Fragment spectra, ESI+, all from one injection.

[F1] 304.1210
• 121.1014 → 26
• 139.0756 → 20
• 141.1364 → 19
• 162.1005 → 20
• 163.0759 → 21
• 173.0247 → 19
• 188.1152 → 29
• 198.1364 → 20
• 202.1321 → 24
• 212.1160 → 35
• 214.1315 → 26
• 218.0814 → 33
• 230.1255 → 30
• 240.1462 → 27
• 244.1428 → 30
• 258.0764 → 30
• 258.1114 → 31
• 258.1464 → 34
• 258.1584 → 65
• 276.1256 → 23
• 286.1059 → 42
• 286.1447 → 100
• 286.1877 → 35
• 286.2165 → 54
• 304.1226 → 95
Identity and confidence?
Mass differences fit CO to 276.1256. Low-mass fragments fit 121.1014 C9H13+. No formula scored well. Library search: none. Observed at 15.1 min.

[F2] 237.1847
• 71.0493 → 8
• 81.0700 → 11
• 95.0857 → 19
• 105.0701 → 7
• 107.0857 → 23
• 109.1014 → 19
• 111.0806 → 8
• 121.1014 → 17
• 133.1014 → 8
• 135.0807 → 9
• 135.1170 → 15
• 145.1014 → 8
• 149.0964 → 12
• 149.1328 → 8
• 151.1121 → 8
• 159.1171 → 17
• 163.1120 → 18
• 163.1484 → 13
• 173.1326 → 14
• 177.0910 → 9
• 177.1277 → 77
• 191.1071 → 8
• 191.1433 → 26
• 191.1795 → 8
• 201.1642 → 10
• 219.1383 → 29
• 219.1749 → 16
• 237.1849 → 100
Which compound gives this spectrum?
Ion C15H25O2+, likely [M+H]+ of C15H24O2; structure open. Estimated probability 0.80. Observed at 15.1 min.
Assigned peaks: 71.0493 C4H7O+ | 81.0700 C6H9+ | 95.0857 C7H11+ | 105.0701 C8H9+ | 107.0857 C8H11+ | 109.1014 C8H13+ | 111.0806 C7H11O+ | 121.1014 C9H13+ | 133.1014 C10H13+ | 135.0807 C9H11O+ | 135.1170 C10H15+ | 149.0964 C10H13O+ (loss of C5H12O) | 149.1328 C11H17+ (loss of C4H8O2) | 151.1121 C10H15O+ (loss of C5H10O) | 159.1171 C12H15+ (loss of C3H10O2) | 163.1120 C11H15O+ (loss of C4H10O) | 163.1484 C12H19+ (loss of C3H6O2) | 173.1326 C13H17+ (loss of C2H8O2) | 177.1277 C12H17O+ (loss of C3H8O) | 191.1433 C13H19O+ (loss of C2H6O) | 191.1795 C14H23+ (loss of CH2O2) | 201.1642 C15H21+ (loss of 2 H2O) | 219.1749 C15H23O+ (loss of H2O) | 237.1849 precursor

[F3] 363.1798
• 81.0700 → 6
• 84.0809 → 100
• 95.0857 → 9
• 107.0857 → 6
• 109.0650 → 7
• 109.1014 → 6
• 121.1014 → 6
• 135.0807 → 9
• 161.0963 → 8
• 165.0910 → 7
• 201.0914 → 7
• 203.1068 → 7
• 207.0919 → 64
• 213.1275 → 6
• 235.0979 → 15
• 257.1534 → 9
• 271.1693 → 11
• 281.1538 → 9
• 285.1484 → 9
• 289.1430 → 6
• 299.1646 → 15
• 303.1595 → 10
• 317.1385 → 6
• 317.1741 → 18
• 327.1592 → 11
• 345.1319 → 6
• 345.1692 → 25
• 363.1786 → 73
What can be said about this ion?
Mass differences fit H2O to 345.1692, 2 H2O to 327.1592, CH2O2 to 317.1741, CH2O2 + H2O to 299.1646. Low-mass fragments fit 135.0807 C9H11O+, 121.1014 C9H13+, 109.1014 C8H13+, 109.0650 C7H9O+, 107.0857 C8H11+, 95.0857 C7H11+, 84.0809 C5H10N+, 81.0700 C6H9+. No formula scored well. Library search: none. Observed at 15.2 min.

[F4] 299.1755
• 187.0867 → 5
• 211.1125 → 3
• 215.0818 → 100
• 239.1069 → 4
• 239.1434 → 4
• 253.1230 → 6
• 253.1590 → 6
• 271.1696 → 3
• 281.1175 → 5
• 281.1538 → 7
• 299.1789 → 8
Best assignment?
Tentative composition C18H23N2O2+. Estimated probability 0.76. Observed at 15.3 min.
Assigned peaks: 187.0867 C11H11N2O+ | 215.0818 C12H11N2O2+ (loss of C6H12) | 239.1069 C16H15O2+ (loss of C2H8N2) | 253.1230 C17H17O2+ (loss of CH6N2) | 299.1789 precursor

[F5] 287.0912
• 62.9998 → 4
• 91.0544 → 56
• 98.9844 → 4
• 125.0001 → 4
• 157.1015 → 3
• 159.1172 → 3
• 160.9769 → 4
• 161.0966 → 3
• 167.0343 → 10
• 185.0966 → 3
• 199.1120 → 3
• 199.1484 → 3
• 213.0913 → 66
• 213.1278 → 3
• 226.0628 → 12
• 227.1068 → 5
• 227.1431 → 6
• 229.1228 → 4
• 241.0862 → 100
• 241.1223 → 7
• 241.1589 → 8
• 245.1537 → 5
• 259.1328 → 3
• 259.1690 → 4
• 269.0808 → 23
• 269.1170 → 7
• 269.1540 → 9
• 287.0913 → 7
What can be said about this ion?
Ion C16H15O5+, likely [M+H]+ of C16H14O5; structure open. Estimated probability 0.85. Observed at 15.4 min.
Assigned peaks: 91.0544 C7H7+ | 167.0343 C8H7O4+ | 213.0913 C14H13O2+ (loss of C2H2O3) | 226.0628 C14H10O3+• | 241.0862 C15H13O3+ (loss of CH2O2) | 269.0808 C16H13O4+ (loss of H2O) | 287.0913 precursor

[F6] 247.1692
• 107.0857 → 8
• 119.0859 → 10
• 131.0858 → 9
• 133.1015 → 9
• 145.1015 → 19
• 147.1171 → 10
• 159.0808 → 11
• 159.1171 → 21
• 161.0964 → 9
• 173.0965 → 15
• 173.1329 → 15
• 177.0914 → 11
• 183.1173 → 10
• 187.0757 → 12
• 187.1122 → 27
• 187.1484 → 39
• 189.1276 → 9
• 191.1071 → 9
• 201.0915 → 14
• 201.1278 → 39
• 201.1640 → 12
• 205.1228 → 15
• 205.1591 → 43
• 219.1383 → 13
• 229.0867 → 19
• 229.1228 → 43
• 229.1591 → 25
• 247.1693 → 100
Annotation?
Ion formula C16H23O2+; adduct and structure open. Estimated probability 1.00. Observed at 15.4 min.
Assigned peaks: 107.0857 C8H11+ | 119.0859 C9H11+ | 131.0858 C10H11+ | 133.1015 C10H13+ | 145.1015 C11H13+ | 147.1171 C11H15+ | 159.0808 C11H11O+ (loss of C5H12O) | 159.1171 C12H15+ (loss of C4H8O2) | 161.0964 C11H13O+ (loss of C5H10O) | 173.0965 C12H13O+ (loss of C4H10O) | 173.1329 C13H17+ (loss of C3H6O2) | 177.0914 C11H13O2+ (loss of C5H10) | 183.1173 C14H15+ (loss of C2H8O2) | 187.1122 C13H15O+ (loss of C3H8O) | 187.1484 C14H19+ (loss of C2H4O2) | 189.1276 C13H17O+ (loss of C3H6O) | 191.1071 C12H15O2+ (loss of C4H8) | 201.1278 C14H17O+ (loss of C2H6O) | 201.1640 C15H21+ (loss of CH2O2) | 205.1228 C13H17O2+ (loss of C3H6) | 205.1591 C14H21O+ (loss of C2H2O) | 219.1383 C14H19O2+ (loss of C2H4) | 229.1591 C16H21O+ (loss of H2O) | 247.1693 precursor

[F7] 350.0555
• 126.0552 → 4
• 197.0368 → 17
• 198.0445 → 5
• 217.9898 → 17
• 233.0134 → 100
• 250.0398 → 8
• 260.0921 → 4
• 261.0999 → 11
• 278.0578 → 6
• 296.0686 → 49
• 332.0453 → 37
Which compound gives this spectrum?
Mass differences fit H2O to 332.0453. Ranked ion formulas (unconfirmed): C14H18Cl2NO5+ 0.35. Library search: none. Observed at 15.5 min.

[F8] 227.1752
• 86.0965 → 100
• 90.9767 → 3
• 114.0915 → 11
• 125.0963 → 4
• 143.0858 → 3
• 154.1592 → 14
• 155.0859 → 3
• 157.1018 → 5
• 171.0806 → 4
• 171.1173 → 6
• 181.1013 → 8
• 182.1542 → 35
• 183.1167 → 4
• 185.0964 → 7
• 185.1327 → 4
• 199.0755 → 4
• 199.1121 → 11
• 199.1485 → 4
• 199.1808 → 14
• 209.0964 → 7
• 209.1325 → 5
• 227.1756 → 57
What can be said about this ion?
Tentative composition C12H23N2O2+. The call may need more than this one scan. Estimated probability 0.73. Observed at 15.6 min.
Possible structures for C12H22N2O2 [M+H]+ (probability): Cyclo(L-leucyl-leucyl), CC(C)CC1NC(=O)C(CC(C)C)NC1=O, p=0.21 | Cyclo-(Leu-Ile), CCC(C)C1N=C(O)C(CC(C)C)N=C1O, p=0.06 | cyclo(L-isoleucyl-isoleucyl), CCC(C)C1NC(=O)C(C(C)CC)NC1=O, p=0.04 | none of these, p=0.69
Assigned peaks: 86.0965 C5H12N+ | 114.0915 C6H12NO+ | 154.1592 C10H20N+ (loss of C2H3NO2) | 182.1542 C11H20NO+ (loss of CH3NO) | 199.1808 C11H23N2O+ (loss of CO) | 227.1756 precursor

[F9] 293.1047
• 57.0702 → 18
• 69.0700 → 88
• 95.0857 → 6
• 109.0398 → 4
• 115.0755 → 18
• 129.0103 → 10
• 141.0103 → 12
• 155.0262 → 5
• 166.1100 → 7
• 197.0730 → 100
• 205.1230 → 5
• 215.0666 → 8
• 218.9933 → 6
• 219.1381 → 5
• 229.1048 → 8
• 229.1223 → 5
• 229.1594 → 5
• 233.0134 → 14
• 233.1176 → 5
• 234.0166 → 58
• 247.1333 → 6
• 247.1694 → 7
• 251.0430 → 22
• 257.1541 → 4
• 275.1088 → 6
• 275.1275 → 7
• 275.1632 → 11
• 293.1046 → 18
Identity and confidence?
Low-mass fragments fit 115.0755 C6H11O2+, 95.0857 C7H11+, 69.0700 C5H9+, 57.0702 C4H9+. No formula scored well. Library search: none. Observed at 15.7 min.

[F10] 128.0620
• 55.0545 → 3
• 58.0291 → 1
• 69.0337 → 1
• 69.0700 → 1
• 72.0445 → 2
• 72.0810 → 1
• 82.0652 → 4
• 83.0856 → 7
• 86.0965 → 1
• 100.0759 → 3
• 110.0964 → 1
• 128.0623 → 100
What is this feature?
No formula scored well. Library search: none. Observed at 15.7 min.

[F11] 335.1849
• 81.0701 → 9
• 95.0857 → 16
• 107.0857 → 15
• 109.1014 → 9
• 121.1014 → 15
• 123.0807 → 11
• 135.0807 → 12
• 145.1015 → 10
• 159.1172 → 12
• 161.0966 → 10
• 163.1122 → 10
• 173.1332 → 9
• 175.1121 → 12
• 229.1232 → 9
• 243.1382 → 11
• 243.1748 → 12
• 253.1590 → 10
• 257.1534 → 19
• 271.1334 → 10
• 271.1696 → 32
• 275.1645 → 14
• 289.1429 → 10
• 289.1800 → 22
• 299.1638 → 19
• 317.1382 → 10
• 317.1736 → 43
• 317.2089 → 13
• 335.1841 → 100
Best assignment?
Ion formula C19H27O5+; adduct and structure open. Estimated probability 1.00. Observed at 16.0 min.
Assigned peaks: 81.0701 C6H9+ | 95.0857 C7H11+ | 107.0857 C8H11+ | 109.1014 C8H13+ | 121.1014 C9H13+ | 123.0807 C8H11O+ | 135.0807 C9H11O+ | 145.1015 C11H13+ | 159.1172 C12H15+ | 161.0966 C11H13O+ | 163.1122 C11H15O+ | 173.1332 C13H17+ | 175.1121 C12H15O+ | 229.1232 C15H17O2+ | 243.1382 C16H19O2+ (loss of C3H8O3) | 243.1748 C17H23O+ (loss of C2H4O4) | 253.1590 C18H21O+ (loss of CH6O4) | 257.1534 C17H21O2+ (loss of C2H6O3) | 271.1334 C17H19O3+ (loss of C2H8O2) | 271.1696 C18H23O2+ (loss of CH2O2 + H2O) | 275.1645 C17H23O3+ (loss of C2H4O2) | 289.1429 C17H21O4+ (loss of C2H6O) | 289.1800 C18H25O3+ (loss of CH2O2) | 299.1638 C19H23O3+ (loss of 2 H2O) | 335.1841 precursor

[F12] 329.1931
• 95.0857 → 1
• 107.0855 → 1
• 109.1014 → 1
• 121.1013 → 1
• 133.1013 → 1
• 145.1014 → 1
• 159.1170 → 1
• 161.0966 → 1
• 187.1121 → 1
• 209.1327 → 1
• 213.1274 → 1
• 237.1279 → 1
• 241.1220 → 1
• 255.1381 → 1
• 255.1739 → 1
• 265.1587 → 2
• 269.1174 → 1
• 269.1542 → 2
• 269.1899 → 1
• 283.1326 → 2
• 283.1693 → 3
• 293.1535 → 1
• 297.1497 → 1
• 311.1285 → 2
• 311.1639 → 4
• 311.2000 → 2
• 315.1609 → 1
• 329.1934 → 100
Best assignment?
Low-mass fragments fit 159.1170 C12H15+, 145.1014 C11H13+, 133.1013 C10H13+, 121.1013 C9H13+, 109.1014 C8H13+, 107.0855 C8H11+, 95.0857 C7H11+. No formula scored well. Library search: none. Observed at 16.4 min.

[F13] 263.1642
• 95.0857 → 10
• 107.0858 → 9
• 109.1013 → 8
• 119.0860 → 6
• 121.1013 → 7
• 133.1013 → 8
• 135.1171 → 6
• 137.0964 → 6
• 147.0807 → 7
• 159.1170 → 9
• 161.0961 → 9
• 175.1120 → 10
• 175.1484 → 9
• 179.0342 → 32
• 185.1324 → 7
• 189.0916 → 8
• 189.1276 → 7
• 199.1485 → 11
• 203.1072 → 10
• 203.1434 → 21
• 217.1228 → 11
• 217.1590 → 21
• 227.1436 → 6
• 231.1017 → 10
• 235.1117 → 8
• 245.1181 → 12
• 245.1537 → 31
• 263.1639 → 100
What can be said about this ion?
Ion formula C16H23O3+; adduct and structure open. Estimated probability 1.00. Observed at 16.7 min.
Possible structures for C16H24O4 [M+H-H2O]+ (probability): CC1CCCC=CC2CC(O)CC2C(O)C=CC(=O)O1, p=0.17 | none of these, p=0.83
Assigned peaks: 95.0857 C7H11+ | 107.0858 C8H11+ | 109.1013 C8H13+ | 119.0860 C9H11+ | 121.1013 C9H13+ | 133.1013 C10H13+ | 135.1171 C10H15+ | 137.0964 C9H13O+ | 147.0807 C10H11O+ | 159.1170 C12H15+ | 161.0961 C11H13O+ | 175.1120 C12H15O+ (loss of C4H8O2) | 175.1484 C13H19+ (loss of C3H4O3) | 185.1324 C14H17+ (loss of C2H6O3) | 189.0916 C12H13O2+ (loss of C4H10O) | 189.1276 C13H17O+ (loss of C3H6O2) | 199.1485 C15H19+ (loss of CH2O2 + H2O) | 203.1072 C13H15O2+ (loss of C3H8O) | 203.1434 C14H19O+ (loss of C2H4O2) | 217.1228 C14H17O2+ (loss of C2H6O) | 217.1590 C15H21O+ (loss of CH2O2) | 227.1436 C16H19O+ (loss of 2 H2O) | 245.1537 C16H21O2+ (loss of H2O) | 263.1639 precursor

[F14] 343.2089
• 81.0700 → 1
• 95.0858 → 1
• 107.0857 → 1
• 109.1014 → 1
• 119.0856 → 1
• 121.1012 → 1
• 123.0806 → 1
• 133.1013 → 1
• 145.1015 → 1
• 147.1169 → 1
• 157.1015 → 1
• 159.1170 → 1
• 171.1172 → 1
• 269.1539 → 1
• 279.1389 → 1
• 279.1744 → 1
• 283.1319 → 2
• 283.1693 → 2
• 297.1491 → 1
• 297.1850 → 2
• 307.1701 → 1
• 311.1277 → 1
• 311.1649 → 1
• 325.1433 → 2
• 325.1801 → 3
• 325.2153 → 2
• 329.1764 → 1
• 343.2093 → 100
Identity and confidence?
Low-mass fragments fit 171.1172 C13H15+, 159.1170 C12H15+, 157.1015 C12H13+, 147.1169 C11H15+, 145.1015 C11H13+, 133.1013 C10H13+, 123.0806 C8H11O+, 121.1012 C9H13+, 119.0856 C9H11+, 109.1014 C8H13+, 107.0857 C8H11+, 95.0858 C7H11+, 81.0700 C6H9+. No formula scored well. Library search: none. Observed at 17.1 min.

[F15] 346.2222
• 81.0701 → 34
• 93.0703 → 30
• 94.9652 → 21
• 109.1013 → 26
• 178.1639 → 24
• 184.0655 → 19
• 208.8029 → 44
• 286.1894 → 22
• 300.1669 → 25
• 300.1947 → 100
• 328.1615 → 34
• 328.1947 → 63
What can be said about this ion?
Low-mass fragments fit 109.1013 C8H13+, 93.0703 C7H9+, 81.0701 C6H9+. No formula scored well. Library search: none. Observed at 17.2 min.

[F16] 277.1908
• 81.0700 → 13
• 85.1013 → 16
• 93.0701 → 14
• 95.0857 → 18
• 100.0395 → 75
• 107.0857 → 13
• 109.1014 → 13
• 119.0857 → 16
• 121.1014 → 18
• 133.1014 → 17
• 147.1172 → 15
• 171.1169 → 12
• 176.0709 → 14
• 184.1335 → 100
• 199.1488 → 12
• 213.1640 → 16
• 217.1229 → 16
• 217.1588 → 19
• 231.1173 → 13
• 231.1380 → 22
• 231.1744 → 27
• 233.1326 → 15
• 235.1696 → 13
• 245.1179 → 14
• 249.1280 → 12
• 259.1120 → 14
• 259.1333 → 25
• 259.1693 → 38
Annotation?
Ion C16H25N2O2+, likely [M+H]+ of C16H24N2O2; structure open. Estimated probability 0.79. Observed at 17.2 min.
Possible structures for C16H24N2O2 [M+H]+ (probability): N-hexyl-N'-phenylbutanediamide, CCCCCCNC(=O)CCC(=O)Nc1ccccc1, p=0.31 | none of these, p=0.69
Assigned peaks: 81.0700 C6H9+ | 85.1013 C6H13+ | 93.0701 C7H9+ | 95.0857 C7H11+ | 100.0395 C4H6NO2+ | 107.0857 C8H11+ | 109.1014 C8H13+ | 119.0857 C9H11+ | 121.1014 C9H13+ | 133.1014 C10H13+ | 147.1172 C11H15+ | 171.1169 C13H15+ | 176.0709 C10H10NO2+ | 184.1335 C10H18NO2+ (loss of C6H7N) | 199.1488 C15H19+ (loss of CH6N2O2) | 217.1229 C14H17O2+ (loss of C2H8N2) | 217.1588 C15H21O+ (loss of CH4N2O) | 231.1380 C15H19O2+ (loss of CH6N2) | 235.1696 C15H23O2+ (loss of CH2N2)

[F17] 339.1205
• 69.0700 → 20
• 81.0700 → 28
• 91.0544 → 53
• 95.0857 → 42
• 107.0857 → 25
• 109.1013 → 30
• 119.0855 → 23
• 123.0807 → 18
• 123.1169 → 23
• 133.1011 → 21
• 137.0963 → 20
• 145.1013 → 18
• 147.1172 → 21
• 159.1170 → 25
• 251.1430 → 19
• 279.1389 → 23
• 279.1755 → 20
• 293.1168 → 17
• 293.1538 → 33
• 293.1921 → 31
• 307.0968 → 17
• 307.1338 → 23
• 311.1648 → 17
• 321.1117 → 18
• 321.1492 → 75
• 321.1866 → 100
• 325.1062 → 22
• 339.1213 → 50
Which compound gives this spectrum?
Low-mass fragments fit 159.1170 C12H15+, 147.1172 C11H15+, 145.1013 C11H13+, 137.0963 C9H13O+, 133.1011 C10H13+, 123.1169 C9H15+, 123.0807 C8H11O+, 119.0855 C9H11+, 109.1013 C8H13+, 107.0857 C8H11+, 95.0857 C7H11+, 91.0544 C7H7+, 81.0700 C6H9+, 69.0700 C5H9+. No formula scored well. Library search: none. Observed at 17.4 min.

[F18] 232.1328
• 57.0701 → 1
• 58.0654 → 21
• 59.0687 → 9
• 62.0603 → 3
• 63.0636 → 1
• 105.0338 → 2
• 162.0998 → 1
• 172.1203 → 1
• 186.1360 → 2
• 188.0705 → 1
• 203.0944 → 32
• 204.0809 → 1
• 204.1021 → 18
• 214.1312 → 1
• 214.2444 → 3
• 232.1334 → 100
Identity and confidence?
Ion C14H18NO2+, likely [M+H]+ of C14H17NO2; structure open. Estimated probability 0.86. Observed at 17.6 min.
Possible structures for C14H17NO2 [M+H]+ (probability): 7-Diethylamino-4-methylcoumarin, CCN(CC)c1ccc2c(C)cc(=O)oc2c1, p=0.26 | none of these, p=0.74
Assigned peaks: 58.0654 C3H8N+ | 62.0603 C2H8NO+ | 105.0338 C7H5O+ | 188.0705 C11H10NO2+ (loss of C3H8) | 203.0944 C12H13NO2+• | 204.1021 C12H14NO2+ (loss of C2H4) | 232.1334 precursor

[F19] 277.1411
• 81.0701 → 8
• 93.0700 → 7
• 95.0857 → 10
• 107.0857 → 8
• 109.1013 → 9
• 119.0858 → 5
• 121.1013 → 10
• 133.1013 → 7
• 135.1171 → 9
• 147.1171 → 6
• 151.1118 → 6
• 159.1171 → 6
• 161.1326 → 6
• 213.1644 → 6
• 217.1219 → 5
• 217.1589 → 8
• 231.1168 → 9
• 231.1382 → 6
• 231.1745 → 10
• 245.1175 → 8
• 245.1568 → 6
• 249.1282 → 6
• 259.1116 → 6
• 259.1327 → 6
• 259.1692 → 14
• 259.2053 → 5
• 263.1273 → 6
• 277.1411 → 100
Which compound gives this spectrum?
Ion formula C14H22NaO4+; adduct and structure open. This ion alone may not settle the call. Estimated probability 0.98. Observed at 17.6 min.
Assigned peaks: 81.0701 C6H9+ | 93.0700 C7H9+ | 95.0857 C7H11+ | 107.0857 C8H11+ | 109.1013 C8H13+ | 119.0858 C9H11+ | 121.1013 C9H13+ | 133.1013 C10H13+ | 135.1171 C10H15+ | 147.1171 C11H15+ | 151.1118 C10H15O+ | 159.1171 C12H15+ | 161.1326 C12H17+ | 217.1219 C14H17O2+ (loss of H5NaO2) | 277.1411 precursor

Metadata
Acquired on: Q Exactive HF
Study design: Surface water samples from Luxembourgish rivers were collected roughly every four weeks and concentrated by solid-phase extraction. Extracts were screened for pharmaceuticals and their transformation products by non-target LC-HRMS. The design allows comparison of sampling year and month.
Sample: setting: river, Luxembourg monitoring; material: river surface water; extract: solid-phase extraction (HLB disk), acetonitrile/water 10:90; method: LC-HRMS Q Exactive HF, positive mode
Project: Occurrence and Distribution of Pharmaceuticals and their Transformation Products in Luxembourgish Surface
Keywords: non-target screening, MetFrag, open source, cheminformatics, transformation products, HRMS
